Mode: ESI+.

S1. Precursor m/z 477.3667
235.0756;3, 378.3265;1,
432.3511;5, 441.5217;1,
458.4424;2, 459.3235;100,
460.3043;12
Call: Tentative composition C28H49N2O4+. A better scan would help confirm this. Much of the strong signal is not assigned to this ion. Eluted at 2325 s.

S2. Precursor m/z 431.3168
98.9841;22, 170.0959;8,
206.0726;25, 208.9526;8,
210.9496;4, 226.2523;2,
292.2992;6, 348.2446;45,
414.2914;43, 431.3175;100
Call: Tentative formulas, best first: C27H44ClN2+ (score 0.31, explains 69%). Neutral losses: NH3 to 414.2914. Low-mass fragments fit 170.0959 C12H12N+. Eluted at 2328 s.

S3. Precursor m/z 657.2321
186.0395;5 <C7H8NO5+>, 204.0427;29,
238.1364;6, 274.0210;68,
292.0367;100, 366.1148;32 <C14H22O11+•>,
454.1153;36, 572.6740;5,
611.5170;8, 639.0954;19
Call: Tentative composition C25H41N2O18+. A better scan would help confirm this. Eluted at 2332 s.
Ranked candidates for C25H42N2O19 [M+H-H2O]+: Adgggg, CC(=O)NC1C(O)CC(OC2C(O)C(CO)OC(OC3C(O)C(CO)OC(O)C3NC(C)=O)C2O)(C(=O)O)OC1C(O)C(O)CO, p=0.06; beta-Galp-(1->3)-[beta-Neup5Ac-(2->6)]-GalpNAc, CC(=O)NC1C(O)CC(OCC2OC(O)C(NC(C)=O)C(OC3OC(CO)C(O)C(O)C3O)C2O)(C(=O)O)OC1C(O)C(O)CO, p=0.04; not listed, p=0.90

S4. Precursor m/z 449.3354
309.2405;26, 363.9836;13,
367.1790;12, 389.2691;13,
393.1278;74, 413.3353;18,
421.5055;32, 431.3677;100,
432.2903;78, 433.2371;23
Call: Tentative composition C26H45N2O4+. A better scan would help confirm this. Much of the strong signal is not assigned to this ion. Eluted at 2333 s.

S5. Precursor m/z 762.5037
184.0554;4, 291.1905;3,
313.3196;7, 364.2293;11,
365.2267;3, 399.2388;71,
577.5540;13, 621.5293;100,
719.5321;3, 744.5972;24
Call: Composition C43H73NO8P+; not identified further. A better scan would help confirm this. Eluted at 2340 s.

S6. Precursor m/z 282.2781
95.0854;11 <C7H11+ loss of C11H25NO>, 97.1010;15 <C7H13+ loss of C11H23NO>,
111.1166;11 <C8H15+ loss of C10H21NO>, 114.0911;13 <C6H12NO+ loss of C12H24>,
128.1067;10 <C7H14NO+ loss of C11H22>, 135.1165;12 <C10H15+ loss of C8H21NO>,
149.1321;12 <C11H17+ loss of C7H19NO>, 247.2413;36 <C18H31+ loss of H2O + NH3>,
265.2520;33 <C18H33O+ loss of NH3>, 282.2785;100 <precursor>
Call: A weak lead: FA 18:1 amide, C18H35NO, [M+H]+. Eluted at 2344 s.

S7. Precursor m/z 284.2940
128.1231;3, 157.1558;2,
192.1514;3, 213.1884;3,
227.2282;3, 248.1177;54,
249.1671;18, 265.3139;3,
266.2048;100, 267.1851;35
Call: Tentative composition C18H38NO+. Much of the strong signal is not assigned to this ion. Eluted at 2345 s.

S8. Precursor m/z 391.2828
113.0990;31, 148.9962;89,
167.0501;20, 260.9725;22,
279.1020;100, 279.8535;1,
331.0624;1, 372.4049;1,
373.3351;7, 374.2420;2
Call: Tentative composition C24H39O4+. A better scan would help confirm this. Much of the strong signal is not assigned to this ion. Eluted at 2345 s.

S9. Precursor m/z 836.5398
485.1658;2, 509.2195;6,
650.5195;2, 651.5497;100,
652.5474;2, 695.6174;3,
738.5991;5, 749.5460;8 <C44H78O7P+ loss of C2HNO3>,
793.4401;3, 818.5123;3
Call: C46H79NO10P+; most likely C46H78NO10P as [M+H]+. No structure assigned. Likely class: Glycerophospholipids. A better scan would help confirm this. Eluted at 2347 s.

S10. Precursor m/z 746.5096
266.2098;4 <C16H28NO2+>, 312.3091;3,
364.2162;100, 383.3210;62,
478.1758;3, 605.4822;29,
623.5465;4, 648.5447;4,
703.4847;4, 728.4879;46
Call: Likely the lipid PE O-38:7;O (C43H74NO8P, [M+H-H2O]+). A better scan would help confirm this. Eluted at 2349 s.

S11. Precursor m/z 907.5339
647.5288;100, 665.5543;13,
722.5533;20, 766.9811;6,
787.4457;8, 820.5485;14,
821.4950;5 <C45H74O11P+ loss of C4H6O2>, 822.6400;10,
889.9493;11, 898.5359;6
Call: Tentative composition C49H80O13P+. A better scan would help confirm this. Eluted at 2354 s.

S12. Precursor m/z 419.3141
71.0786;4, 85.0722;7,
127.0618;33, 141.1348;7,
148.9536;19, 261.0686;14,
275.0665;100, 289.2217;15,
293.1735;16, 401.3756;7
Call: Composition C26H43O4+; not identified further. A better scan would help confirm this. Much of the strong signal is not assigned to this ion. Eluted at 2362 s.

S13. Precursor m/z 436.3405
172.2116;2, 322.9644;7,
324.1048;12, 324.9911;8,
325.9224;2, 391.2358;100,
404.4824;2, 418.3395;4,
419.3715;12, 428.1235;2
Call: Tentative composition C26H46NO4+. A better scan would help confirm this. Much of the strong signal is not assigned to this ion. Eluted at 2369 s.

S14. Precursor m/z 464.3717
142.1304;11, 149.0225;74 <C8H5O3+>,
171.0399;13, 171.1375;100 <C10H19O2+>,
203.1195;13, 218.2482;13,
229.9343;12, 235.0793;19,
342.6584;12, 446.3178;63
Call: Composition C28H50NO4+; not identified further. A better scan would help confirm this. Eluted at 2369 s.
Ranked candidates for C28H46O4 [M+NH4]+: Didecyl phthalate, CCCCCCCCCCOC(=O)c1ccccc1C(=O)OCCCCCCCCCC, p=0.24; not listed, p=0.76

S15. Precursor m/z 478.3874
95.0854;11 <C7H11+>, 106.8661;9,
109.1012;15 <C8H13+>, 128.9534;12,
131.0967;9, 149.0229;19 <C8H5O3+>,
151.1489;9, 174.1483;100 <C9H20NO2+>,
208.0961;9 <C11H14NO3+>, 299.3526;9
Call: Tentative composition C29H52NO4+. Eluted at 2380 s.

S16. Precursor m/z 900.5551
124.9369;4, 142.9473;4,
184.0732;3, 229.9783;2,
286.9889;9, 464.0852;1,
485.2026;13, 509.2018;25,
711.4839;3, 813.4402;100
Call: Tentative composition C47H83NO13P+. Another ion of the same compound would help confirm this. Eluted at 2391 s.

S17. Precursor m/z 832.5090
184.0065;5, 647.5128;100 <C40H72O4P+ loss of C6H3NO6>,
691.5750;6, 709.6913;3,
734.5686;15, 745.4701;18,
769.5424;4, 773.4824;11,
789.6058;4, 814.5992;11
Call: Composition C46H75NO10P+; not identified further. A better scan would help confirm this. Eluted at 2398 s.

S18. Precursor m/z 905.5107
282.9443;15 <C4H5NaO11P+>, 623.6030;7,
645.5121;100, 663.5874;4,
698.6566;5, 719.6337;4,
720.5375;31, 807.5790;4,
818.4487;14, 820.5508;4
Call: C47H79NaO13P+; most likely C47H79O13P as [M+Na]+. No structure assigned. A better scan would help confirm this. Eluted at 2399 s.

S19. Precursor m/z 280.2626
95.0854;18 <C7H11+ loss of C11H23NO>, 109.1010;16 <C8H13+ loss of C10H21NO>,
114.0911;9 <C6H12NO+ loss of C12H22>, 123.1165;12 <C9H15+ loss of C9H19NO>,
149.1322;11 <C11H17+ loss of C7H17NO>, 163.1477;9 <C12H19+ loss of C6H15NO>,
165.1633;10 <C12H21+ loss of C6H13NO>, 245.2257;68 <C18H29+ loss of H2O + NH3>,
263.2364;90 <C18H31O+ loss of NH3>, 280.2627;100 <precursor>
Call: Likely the lipid FA 18:2 amide (C18H33NO, [M+H]+). Eluted at 2403 s.

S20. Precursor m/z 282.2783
95.0855;11 <C7H11+ loss of C11H25NO>, 97.1011;16 <C7H13+ loss of C11H23NO>,
111.1168;12 <C8H15+ loss of C10H21NO>, 114.0912;13 <C6H12NO+ loss of C12H24>,
128.1068;9 <C7H14NO+ loss of C11H22>, 135.1167;14 <C10H15+ loss of C8H21NO>,
149.1323;12 <C11H17+ loss of C7H19NO>, 247.2417;38 <C18H31+ loss of H2O + NH3>,
265.2522;34 <C18H33O+ loss of NH3>, 282.2788;100 <precursor>
Call: A weak lead: FA 18:1 amide, C18H35NO, [M+H]+. Eluted at 2409 s.

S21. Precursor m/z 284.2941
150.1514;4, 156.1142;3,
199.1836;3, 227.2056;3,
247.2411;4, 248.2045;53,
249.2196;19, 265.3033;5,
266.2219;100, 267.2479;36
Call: Tentative composition C18H38NO+. Much of the strong signal is not assigned to this ion. Eluted at 2410 s.

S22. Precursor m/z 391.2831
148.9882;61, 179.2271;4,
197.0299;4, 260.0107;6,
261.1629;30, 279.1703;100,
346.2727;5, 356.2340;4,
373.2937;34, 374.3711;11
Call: Tentative composition C24H39O4+. A better scan would help confirm this. Much of the strong signal is not assigned to this ion. Eluted at 2411 s.

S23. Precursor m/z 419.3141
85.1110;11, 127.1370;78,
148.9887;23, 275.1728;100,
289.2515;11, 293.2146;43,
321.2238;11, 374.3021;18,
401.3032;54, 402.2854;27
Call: Tentative composition C26H43O4+. Eluted at 2426 s.

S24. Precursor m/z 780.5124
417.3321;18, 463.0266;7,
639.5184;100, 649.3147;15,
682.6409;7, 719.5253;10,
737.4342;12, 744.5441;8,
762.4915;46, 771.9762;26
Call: Tentative composition C43H75NO9P+. A better scan would help confirm this. Eluted at 2430 s.

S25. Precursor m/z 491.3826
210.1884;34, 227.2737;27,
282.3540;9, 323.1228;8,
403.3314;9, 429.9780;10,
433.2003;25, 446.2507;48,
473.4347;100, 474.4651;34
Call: Tentative composition C29H51N2O4+. A better scan would help confirm this. Much of the strong signal is not assigned to this ion. Eluted at 2433 s.

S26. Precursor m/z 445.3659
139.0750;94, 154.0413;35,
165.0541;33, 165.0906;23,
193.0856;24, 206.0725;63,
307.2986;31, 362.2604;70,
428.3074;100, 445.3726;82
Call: Not annotated. Eluted at 2435 s.

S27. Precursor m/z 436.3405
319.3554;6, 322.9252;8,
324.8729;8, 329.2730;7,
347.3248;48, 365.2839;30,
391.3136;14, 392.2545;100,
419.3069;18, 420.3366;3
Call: Tentative composition C26H46NO4+. Much of the strong signal is not assigned to this ion. Eluted at 2438 s.

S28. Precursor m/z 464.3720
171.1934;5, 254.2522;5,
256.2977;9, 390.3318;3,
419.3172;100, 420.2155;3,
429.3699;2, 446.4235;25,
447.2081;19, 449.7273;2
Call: Composition C28H50NO4+; not identified further. A better scan would help confirm this. Eluted at 2446 s.

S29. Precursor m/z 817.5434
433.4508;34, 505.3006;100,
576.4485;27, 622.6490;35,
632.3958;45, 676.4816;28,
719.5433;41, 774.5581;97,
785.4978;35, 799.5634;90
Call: Tentative composition C48H73N4O7+. Another ion of the same compound would help confirm this. Eluted at 2459 s.

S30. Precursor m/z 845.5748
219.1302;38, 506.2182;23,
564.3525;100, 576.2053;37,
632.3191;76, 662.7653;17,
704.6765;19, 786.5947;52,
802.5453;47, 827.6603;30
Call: Tentative composition C48H82N2O8P+. A better scan would help confirm this. Eluted at 2463 s.

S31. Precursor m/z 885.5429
267.2555;3, 341.2150;15 <C15H33O8+>,
625.6281;100, 626.6335;3,
699.8580;4, 700.5848;9,
798.5114;10, 799.4574;3,
825.5208;3, 867.6758;4
Call: C47H82O13P+; most likely C47H81O13P as [M+H]+. No structure assigned. A better scan would help confirm this. Eluted at 2465 s.

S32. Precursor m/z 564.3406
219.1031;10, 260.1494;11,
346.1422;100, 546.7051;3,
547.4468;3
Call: Tentative formulas, best first: C33H46N3O5+ (score 0.18, explains 83%). Eluted at 2474 s.

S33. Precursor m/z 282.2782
95.0854;11 <C7H11+ loss of C11H25NO>, 97.1011;17 <C7H13+ loss of C11H23NO>,
111.1167;11 <C8H15+ loss of C10H21NO>, 114.0912;12 <C6H12NO+ loss of C12H24>,
128.1068;10 <C7H14NO+ loss of C11H22>, 135.1166;13 <C10H15+ loss of C8H21NO>,
149.1322;12 <C11H17+ loss of C7H19NO>, 247.2416;38 <C18H31+ loss of H2O + NH3>,
265.2521;33 <C18H33O+ loss of NH3>, 282.2787;100 <precursor>
Call: A weak lead: FA 18:1 amide, C18H35NO, [M+H]+. Eluted at 2475 s.

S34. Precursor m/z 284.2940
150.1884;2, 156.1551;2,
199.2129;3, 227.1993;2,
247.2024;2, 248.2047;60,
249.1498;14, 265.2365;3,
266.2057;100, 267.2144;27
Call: Tentative composition C18H38NO+. A better scan would help confirm this. Much of the strong signal is not assigned to this ion. Eluted at 2476 s.

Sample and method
Organism or sample type: Mus musculus
Acquired on: LTQ Orbitrap Velos
Study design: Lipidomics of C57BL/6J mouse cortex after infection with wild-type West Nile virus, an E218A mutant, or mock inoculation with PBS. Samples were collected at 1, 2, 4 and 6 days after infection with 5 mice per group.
Time: 2 days
Strain: C57BL/6J
Material: brain cortex
Extract: MPLEx chloroform/methanol, lipid phase
Treatment: wild-type West Nile virus
Method: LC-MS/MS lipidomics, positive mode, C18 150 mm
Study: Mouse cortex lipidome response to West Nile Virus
